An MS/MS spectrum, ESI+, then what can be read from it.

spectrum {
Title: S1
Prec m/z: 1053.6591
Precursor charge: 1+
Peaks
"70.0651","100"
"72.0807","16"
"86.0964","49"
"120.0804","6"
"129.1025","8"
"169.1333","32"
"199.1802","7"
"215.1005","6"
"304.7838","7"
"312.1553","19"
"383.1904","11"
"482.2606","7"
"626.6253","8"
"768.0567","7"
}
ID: By mass alone: 169.1333 C9H17N2O+, 86.0964 C5H12N+, 70.0651 C4H8N+. No formula scored well. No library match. tR 306 s.

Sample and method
Sample origin: Mus musculus
MS platform: Q Exactive
Study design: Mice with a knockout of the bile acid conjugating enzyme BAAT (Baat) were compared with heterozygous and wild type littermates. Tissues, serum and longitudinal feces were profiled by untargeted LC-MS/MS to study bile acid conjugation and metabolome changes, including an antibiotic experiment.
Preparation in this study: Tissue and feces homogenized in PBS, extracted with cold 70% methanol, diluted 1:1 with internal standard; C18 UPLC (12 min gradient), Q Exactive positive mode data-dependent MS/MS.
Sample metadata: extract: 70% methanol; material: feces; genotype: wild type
Study: BAAT knockout mouse metabolome
